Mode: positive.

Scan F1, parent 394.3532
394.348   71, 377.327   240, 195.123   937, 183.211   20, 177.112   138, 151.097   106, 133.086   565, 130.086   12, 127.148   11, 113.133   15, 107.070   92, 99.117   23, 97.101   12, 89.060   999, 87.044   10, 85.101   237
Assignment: Fragments with one fitting formula: 151.097 C6H15O4+, 133.086 C6H13O3+, 107.070 C4H11O3+, 89.060 C4H9O2+, 85.101 C6H13+. Commonly read as 133.086 (polyethylene glycol unit), 89.060 (polyethylene glycol unit), though other structures fit. It comes off at 11.0 min.

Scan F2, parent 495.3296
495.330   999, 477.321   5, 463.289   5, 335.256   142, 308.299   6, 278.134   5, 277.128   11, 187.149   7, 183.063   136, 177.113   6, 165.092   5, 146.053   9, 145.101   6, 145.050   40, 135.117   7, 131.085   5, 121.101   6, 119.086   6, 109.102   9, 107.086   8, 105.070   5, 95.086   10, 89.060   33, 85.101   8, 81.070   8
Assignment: Fragments with one fitting formula: 145.050 C6H9O4+, 109.102 C8H13+, 107.086 C8H11+, 95.086 C7H11+, 89.060 C4H9O2+, 85.101 C6H13+, 81.070 C6H9+. Commonly read as 89.060 (polyethylene glycol unit), though other structures fit. It comes off at 11.1 min.

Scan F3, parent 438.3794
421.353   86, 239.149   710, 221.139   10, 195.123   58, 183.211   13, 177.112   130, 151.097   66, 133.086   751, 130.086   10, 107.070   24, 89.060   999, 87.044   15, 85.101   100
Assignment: Fragments with one fitting formula: 151.097 C6H15O4+, 133.086 C6H13O3+, 89.060 C4H9O2+, 85.101 C6H13+. Commonly read as 133.086 (polyethylene glycol unit), 89.060 (polyethylene glycol unit), though other structures fit. It comes off at 11.1 min.

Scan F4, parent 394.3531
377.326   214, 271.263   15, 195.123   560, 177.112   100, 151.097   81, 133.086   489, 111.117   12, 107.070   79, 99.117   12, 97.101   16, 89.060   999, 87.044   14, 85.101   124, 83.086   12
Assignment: Fragments with one fitting formula: 151.097 C6H15O4+, 133.086 C6H13O3+, 107.070 C4H11O3+, 89.060 C4H9O2+, 85.101 C6H13+. Commonly read as 133.086 (polyethylene glycol unit), 89.060 (polyethylene glycol unit), though other structures fit. It comes off at 11.1 min.

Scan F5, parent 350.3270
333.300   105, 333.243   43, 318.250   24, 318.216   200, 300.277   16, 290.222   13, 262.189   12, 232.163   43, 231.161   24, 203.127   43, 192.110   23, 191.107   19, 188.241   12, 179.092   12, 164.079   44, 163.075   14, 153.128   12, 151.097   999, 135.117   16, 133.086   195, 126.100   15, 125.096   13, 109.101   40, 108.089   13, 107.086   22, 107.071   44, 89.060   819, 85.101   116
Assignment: Fragments with one fitting formula: 151.097 C6H15O4+, 133.086 C6H13O3+, 89.060 C4H9O2+, 85.101 C6H13+. Commonly read as 133.086 (polyethylene glycol unit), 89.060 (polyethylene glycol unit), though other structures fit. It comes off at 11.2 min.

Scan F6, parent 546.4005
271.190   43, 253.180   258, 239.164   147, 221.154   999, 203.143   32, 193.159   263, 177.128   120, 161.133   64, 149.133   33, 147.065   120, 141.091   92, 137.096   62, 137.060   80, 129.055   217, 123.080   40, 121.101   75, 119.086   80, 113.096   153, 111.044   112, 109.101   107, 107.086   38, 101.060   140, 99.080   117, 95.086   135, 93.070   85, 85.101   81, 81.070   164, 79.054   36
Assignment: Fragments with one fitting formula: 161.133 C12H17+, 147.065 C6H11O4+, 141.091 C8H13O2+, 137.096 C9H13O+, 129.055 C6H9O3+, 121.101 C9H13+, 119.086 C9H11+, 113.096 C7H13O+, 111.044 C6H7O2+, 109.101 C8H13+, 101.060 C5H9O2+, 99.080 C6H11O+, 95.086 C7H11+, 93.070 C7H9+, 85.101 C6H13+, 81.070 C6H9+. It comes off at 11.2 min.

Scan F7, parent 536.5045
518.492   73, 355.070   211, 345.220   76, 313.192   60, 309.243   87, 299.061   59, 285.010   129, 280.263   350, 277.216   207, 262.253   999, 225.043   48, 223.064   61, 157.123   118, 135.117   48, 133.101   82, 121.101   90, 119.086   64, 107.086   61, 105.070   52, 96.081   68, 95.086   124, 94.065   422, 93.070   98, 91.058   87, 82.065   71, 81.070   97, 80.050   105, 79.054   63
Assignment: Fragments with one fitting formula: 157.123 C9H17O2+, 133.101 C10H13+, 121.101 C9H13+, 119.086 C9H11+, 107.086 C8H11+, 105.070 C8H9+, 96.081 C6H10N+, 95.086 C7H11+, 94.065 C6H8N+, 93.070 C7H9+, 82.065 C5H8N+, 81.070 C6H9+, 80.050 C5H6N+, 79.054 C6H7+. It comes off at 11.2 min.

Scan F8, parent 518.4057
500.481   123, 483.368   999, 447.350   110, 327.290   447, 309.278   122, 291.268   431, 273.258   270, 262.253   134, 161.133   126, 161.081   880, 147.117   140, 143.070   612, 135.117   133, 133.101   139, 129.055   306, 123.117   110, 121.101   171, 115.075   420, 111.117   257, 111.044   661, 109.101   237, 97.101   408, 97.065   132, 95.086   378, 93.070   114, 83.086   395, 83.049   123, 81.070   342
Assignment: Fragments with one fitting formula: 161.133 C12H17+, 161.081 C7H13O4+, 147.117 C11H15+, 143.070 C7H11O3+, 135.117 C10H15+, 133.101 C10H13+, 129.055 C6H9O3+, 123.117 C9H15+, 121.101 C9H13+, 115.075 C6H11O2+, 111.117 C8H15+, 111.044 C6H7O2+, 109.101 C8H13+, 97.101 C7H13+, 97.065 C6H9O+, 95.086 C7H11+, 93.070 C7H9+, 83.086 C6H11+, 83.049 C5H7O+, 81.070 C6H9+. It comes off at 11.2 min.

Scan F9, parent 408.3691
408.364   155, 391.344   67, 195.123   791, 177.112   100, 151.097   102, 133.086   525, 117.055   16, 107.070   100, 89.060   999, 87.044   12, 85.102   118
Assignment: Fragments with one fitting formula: 151.097 C6H15O4+, 133.086 C6H13O3+, 107.070 C4H11O3+, 89.060 C4H9O2+, 85.102 C6H13+. Commonly read as 133.086 (polyethylene glycol unit), 89.060 (polyethylene glycol unit), though other structures fit. It comes off at 11.3 min.

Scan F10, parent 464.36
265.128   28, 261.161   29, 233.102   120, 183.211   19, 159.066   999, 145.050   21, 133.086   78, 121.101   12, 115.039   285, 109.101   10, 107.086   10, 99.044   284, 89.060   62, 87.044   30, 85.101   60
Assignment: Fragments with one fitting formula: 159.066 C7H11O4+, 133.086 C6H13O3+, 115.039 C5H7O3+, 99.044 C5H7O2+, 89.060 C4H9O2+, 85.101 C6H13+. It comes off at 11.3 min.

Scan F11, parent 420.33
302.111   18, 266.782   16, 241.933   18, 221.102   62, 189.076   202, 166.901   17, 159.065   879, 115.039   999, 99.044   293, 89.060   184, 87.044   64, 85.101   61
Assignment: Fragments with one fitting formula: 159.065 C7H11O4+, 115.039 C5H7O3+, 99.044 C5H7O2+, 89.060 C4H9O2+, 87.044 C4H7O2+, 85.101 C6H13+. Commonly read as 89.060 (polyethylene glycol unit), though other structures fit. It comes off at 11.3 min.

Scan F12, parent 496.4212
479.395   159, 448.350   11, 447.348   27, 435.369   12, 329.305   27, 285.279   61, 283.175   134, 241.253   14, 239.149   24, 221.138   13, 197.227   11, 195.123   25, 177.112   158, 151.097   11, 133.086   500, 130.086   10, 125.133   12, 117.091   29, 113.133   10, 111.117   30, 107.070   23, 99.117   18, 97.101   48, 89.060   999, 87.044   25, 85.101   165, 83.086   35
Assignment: Fragments with one fitting formula: 133.086 C6H13O3+, 89.060 C4H9O2+, 85.101 C6H13+. Commonly read as 133.086 (polyethylene glycol unit), 89.060 (polyethylene glycol unit), though other structures fit. It comes off at 11.3 min.

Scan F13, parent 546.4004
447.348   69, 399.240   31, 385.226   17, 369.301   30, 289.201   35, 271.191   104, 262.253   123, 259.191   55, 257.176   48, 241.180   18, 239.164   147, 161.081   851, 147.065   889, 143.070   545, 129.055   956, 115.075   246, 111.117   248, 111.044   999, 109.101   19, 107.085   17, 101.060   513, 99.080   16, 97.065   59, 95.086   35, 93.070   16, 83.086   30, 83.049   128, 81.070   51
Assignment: Fragments with one fitting formula: 161.081 C7H13O4+, 147.065 C6H11O4+, 143.070 C7H11O3+, 129.055 C6H9O3+, 115.075 C6H11O2+, 111.117 C8H15+, 111.044 C6H7O2+, 101.060 C5H9O2+, 97.065 C6H9O+, 83.049 C5H7O+, 81.070 C6H9+. It comes off at 11.3 min.

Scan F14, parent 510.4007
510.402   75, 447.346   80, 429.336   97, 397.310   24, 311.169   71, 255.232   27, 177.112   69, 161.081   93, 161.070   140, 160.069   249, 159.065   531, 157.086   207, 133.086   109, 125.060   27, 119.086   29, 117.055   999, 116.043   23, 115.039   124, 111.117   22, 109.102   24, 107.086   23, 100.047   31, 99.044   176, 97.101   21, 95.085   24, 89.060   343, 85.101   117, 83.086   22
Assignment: Fragments with one fitting formula: 161.081 C7H13O4+, 159.065 C7H11O4+, 157.086 C8H13O3+, 133.086 C6H13O3+, 117.055 C5H9O3+, 115.039 C5H7O3+, 99.044 C5H7O2+, 89.060 C4H9O2+, 85.101 C6H13+. Commonly read as 89.060 (polyethylene glycol unit), though other structures fit. It comes off at 11.3 min.

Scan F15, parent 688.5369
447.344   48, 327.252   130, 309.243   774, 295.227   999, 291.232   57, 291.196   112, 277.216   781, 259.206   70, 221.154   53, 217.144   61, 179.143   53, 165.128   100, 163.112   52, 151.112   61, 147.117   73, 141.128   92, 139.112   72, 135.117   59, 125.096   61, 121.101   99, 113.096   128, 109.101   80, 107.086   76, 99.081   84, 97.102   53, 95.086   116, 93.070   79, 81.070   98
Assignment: Fragments with one fitting formula: 165.128 C11H17O+, 163.112 C11H15O+, 151.112 C10H15O+, 147.117 C11H15+, 141.128 C9H17O+, 139.112 C9H15O+, 135.117 C10H15+, 125.096 C8H13O+, 121.101 C9H13+, 113.096 C7H13O+, 109.101 C8H13+, 107.086 C8H11+, 99.081 C6H11O+, 97.102 C7H13+, 95.086 C7H11+, 93.070 C7H9+, 81.070 C6H9+. It comes off at 11.4 min.

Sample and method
Source given for the study: environmental samples
Instrument: Q Exactive
Setting: coral reef, Moorea
Material: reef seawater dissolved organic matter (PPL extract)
Extract: solid-phase extraction (PPL)
Dataset: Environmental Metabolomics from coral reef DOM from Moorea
